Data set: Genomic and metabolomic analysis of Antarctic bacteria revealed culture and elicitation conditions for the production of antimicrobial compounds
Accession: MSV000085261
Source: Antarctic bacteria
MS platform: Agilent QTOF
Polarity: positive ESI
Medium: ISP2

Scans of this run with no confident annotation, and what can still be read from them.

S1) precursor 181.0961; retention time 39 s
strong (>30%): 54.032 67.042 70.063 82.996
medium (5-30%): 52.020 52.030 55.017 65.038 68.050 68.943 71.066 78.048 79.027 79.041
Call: Tentative composition C9H13N2O2+. Much of the strong signal is not assigned to this ion.

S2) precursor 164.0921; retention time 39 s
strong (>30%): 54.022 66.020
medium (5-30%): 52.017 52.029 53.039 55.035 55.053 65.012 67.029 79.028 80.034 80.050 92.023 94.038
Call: Ion C7H10N5+, likely [M+H]+ of C7H9N5; structure open.
Annotated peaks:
- 94.038 C4H4N3+
- 92.023 C4H2N3+
- 80.050 C5H6N+
- 79.028 C4H3N2+
- 67.029 C3H3N2+
- 65.012 C3HN2+
- 55.053 C4H7+
- 53.039 C4H5+
- 52.017 C3H2N+
Ranked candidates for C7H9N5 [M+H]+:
- 6-dimethylaminopurine, CN(C)c1ncnc2nc[nH]c12 (0.23)
- not listed (0.77)

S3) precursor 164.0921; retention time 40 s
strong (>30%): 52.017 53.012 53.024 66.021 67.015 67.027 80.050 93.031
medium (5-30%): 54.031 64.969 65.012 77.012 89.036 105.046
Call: Ion C7H10N5+, likely [M+H]+ of C7H9N5; structure open.
Annotated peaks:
- 105.046 C6H5N2+
- 80.050 C5H6N+
- 77.012 C4HN2+
- 65.012 C3HN2+
- 52.017 C3H2N+
Ranked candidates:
- 6-dimethylaminopurine, CN(C)c1ncnc2nc[nH]c12 as [M+H]+ (0.35)
- 3,9-dimethyladenine, Cn1cnc2c(N)nc[n+](C)c21 as [M]+ (0.05)
- not listed (0.60)

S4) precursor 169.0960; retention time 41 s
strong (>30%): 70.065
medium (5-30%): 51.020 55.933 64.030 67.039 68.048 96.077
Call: Ion C8H13N2O2+, likely [M+H]+ of C8H12N2O2; structure open. This scan alone may not settle the call.
Annotated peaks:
- 70.065 C4H8N+
- 68.048 C4H6N+

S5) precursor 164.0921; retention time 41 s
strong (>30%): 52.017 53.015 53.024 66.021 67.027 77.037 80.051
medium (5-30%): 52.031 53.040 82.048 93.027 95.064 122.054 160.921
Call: Ion C7H10N5+, likely [M+H]+ of C7H9N5; structure open.
Annotated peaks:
- 53.040 C4H5+
- 53.015 C2HN2+
- 52.017 C3H2N+
Ranked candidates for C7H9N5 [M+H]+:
- 6-dimethylaminopurine, CN(C)c1ncnc2nc[nH]c12 (0.26)
- not listed (0.74)

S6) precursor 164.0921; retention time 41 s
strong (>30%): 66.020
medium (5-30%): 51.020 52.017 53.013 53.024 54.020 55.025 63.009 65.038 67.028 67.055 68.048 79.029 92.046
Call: Likely 6-dimethylaminopurine, CN(C)c1ncnc2nc[nH]c12 (C7H9N5, [M+H]+).
Annotated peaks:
- 79.029 C4H3N2+
- 68.048 C4H6N+
- 67.028 C3H3N2+
- 53.013 C2HN2+
- 52.017 C3H2N+
Ranked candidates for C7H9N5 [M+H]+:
- 6-dimethylaminopurine, CN(C)c1ncnc2nc[nH]c12 (0.82)
- not listed (0.18)

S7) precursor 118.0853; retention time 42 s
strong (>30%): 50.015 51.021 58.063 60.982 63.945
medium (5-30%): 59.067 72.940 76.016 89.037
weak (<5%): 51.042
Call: Ion formula C5H12NO2+; adduct and structure open. This scan alone may not settle the call.
Annotated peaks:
- 58.063 C3H8N+
- 51.021 C4H3+

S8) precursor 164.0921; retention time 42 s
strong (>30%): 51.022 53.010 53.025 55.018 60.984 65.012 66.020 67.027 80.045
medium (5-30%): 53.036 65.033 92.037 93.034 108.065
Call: Ion formula C7H10N5+; adduct and structure open. This scan alone may not settle the call. Much of the strong signal is not assigned to this ion.
